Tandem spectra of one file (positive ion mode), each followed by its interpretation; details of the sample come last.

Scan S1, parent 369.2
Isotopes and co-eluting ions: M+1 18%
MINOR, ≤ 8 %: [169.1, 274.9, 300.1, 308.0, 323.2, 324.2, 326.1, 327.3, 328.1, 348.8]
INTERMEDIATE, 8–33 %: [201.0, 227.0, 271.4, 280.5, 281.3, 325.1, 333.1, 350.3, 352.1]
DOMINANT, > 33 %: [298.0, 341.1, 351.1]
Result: Ion formula probably C16H25N4O6+. This spectrum alone may not be enough to confirm it. Retention 1665 s. CE 35.

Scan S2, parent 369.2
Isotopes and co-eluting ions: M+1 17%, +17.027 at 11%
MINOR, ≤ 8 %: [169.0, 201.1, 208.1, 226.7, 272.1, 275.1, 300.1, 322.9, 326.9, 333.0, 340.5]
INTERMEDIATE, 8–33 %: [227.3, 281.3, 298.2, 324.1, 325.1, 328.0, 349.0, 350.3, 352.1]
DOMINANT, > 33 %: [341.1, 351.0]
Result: Ion formula probably C16H25N4O6+. This spectrum alone may not be enough to confirm it. Retention 1691 s. CE 35.

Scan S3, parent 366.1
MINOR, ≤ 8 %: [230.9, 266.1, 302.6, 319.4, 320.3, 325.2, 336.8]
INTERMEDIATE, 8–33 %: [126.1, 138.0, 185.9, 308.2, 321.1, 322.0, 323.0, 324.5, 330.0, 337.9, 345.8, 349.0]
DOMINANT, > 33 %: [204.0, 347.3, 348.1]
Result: Ion formula probably C14H24NO10+. This spectrum alone may not be enough to confirm it. Retention 1964 s. CE 35.

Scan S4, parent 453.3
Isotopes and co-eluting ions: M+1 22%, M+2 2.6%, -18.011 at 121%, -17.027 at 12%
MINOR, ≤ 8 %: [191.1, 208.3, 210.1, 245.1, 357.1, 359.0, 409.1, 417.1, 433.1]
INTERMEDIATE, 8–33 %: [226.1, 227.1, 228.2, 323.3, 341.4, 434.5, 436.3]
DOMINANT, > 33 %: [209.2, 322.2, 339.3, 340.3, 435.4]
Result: Ion formula probably C24H45N4O4+. This spectrum alone may not be enough to confirm it. (p = 0.73). Retention 2188 s. CE 35.
Possible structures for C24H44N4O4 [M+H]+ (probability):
- O=C1CCCCCNC(=O)CCCCCNC(=O)CCCCCNC(=O)CCCCCN1 (0.11)
- O=C1CCCCC(=O)NCCCCCCNC(=O)CCCCC(=O)NCCCCCCN1 (0.07)
- O=C1CCCCCNC(=O)CCCCCNC(=O)CCCCC(=O)NCCCCCCN1 (in silico) (0.04)
- not listed (0.78)

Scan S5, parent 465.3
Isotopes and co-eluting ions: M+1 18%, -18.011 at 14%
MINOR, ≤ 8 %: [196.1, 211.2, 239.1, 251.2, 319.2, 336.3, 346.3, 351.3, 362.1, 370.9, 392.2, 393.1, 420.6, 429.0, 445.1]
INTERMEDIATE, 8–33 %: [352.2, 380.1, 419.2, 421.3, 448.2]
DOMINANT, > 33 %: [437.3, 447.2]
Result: Ion formula probably C22H37N6O5+. This spectrum alone may not be enough to confirm it. Retention 2273 s. CE 35.

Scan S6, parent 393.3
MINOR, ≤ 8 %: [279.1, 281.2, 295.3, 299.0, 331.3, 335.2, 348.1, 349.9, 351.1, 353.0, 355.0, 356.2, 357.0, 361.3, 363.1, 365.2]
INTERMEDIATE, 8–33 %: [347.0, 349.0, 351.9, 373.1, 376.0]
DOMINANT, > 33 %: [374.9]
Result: Ion formula probably C24H41O4+. This spectrum alone may not be enough to confirm it. Retention 3303 s. CE 35.

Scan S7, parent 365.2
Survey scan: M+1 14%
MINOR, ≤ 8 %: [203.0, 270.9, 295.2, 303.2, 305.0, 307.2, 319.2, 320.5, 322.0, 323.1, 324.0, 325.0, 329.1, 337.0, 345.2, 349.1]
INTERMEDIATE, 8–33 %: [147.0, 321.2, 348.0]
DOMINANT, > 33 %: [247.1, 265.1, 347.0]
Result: Ion formula probably C14H31NaO7P+. This spectrum alone may not be enough to confirm it. Retention 3351 s. CE 35.

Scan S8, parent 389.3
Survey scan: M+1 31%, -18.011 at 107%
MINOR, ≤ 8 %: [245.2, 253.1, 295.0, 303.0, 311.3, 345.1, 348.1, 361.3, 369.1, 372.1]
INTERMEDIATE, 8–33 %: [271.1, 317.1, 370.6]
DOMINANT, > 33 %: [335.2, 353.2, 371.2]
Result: Ion formula probably C24H37O4+. This spectrum alone may not be enough to confirm it. Retention 3406 s. CE 35.

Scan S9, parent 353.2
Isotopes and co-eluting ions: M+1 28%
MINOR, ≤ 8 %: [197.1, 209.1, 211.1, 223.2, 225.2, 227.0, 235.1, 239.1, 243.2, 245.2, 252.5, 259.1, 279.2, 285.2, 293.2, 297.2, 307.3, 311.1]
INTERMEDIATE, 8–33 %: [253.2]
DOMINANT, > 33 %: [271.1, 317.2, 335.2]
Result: Ion formula probably C24H33O2+. This spectrum alone may not be enough to confirm it. (p = 0.67). Retention 3409 s. CE 35.

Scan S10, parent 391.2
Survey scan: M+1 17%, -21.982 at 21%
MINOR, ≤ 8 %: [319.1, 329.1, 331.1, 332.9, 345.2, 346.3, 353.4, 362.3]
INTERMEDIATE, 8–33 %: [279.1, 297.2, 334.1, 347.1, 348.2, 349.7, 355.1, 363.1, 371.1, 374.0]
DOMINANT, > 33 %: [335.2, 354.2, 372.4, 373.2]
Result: Ion formula probably C20H32NaO6+. This spectrum alone may not be enough to confirm it. Retention 3467 s. CE 35.

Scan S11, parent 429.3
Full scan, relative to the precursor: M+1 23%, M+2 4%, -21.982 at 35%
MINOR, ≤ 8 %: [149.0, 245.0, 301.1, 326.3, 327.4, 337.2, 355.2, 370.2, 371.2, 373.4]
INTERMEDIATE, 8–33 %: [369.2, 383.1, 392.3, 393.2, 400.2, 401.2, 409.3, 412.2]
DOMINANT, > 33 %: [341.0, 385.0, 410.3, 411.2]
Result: Ion formula probably C21H37N2O7+. This spectrum alone may not be enough to confirm it. Retention 3484 s. CE 35.

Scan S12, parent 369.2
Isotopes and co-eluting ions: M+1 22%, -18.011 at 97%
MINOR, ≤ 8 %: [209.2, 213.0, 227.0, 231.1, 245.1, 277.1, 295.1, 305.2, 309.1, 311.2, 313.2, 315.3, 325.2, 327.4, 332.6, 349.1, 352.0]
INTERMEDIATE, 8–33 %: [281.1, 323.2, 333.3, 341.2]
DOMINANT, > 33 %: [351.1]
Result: Ion formula probably C24H33O3+. This spectrum alone may not be enough to confirm it. Retention 3502 s. CE 35.

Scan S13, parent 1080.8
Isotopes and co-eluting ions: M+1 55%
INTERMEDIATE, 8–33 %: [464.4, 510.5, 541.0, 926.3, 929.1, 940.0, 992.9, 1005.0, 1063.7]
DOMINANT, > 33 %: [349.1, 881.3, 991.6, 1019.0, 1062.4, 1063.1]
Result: Ion formula probably C54H114NO19+. This spectrum alone may not be enough to confirm it. Retention 3603 s. CE 35.

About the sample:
Sample origin: Homo sapiens
MS platform: Thermo LTQ XL
Method: gel loaded with 175ug_Peptide
Fraction: gel slice 7
Material: sweat
Treatment: exercise on treadmill
This injection: chromatography: Reversed phase; Easy-Spray PepMap 50µm x 150µm, 100Å, 2µm
Study: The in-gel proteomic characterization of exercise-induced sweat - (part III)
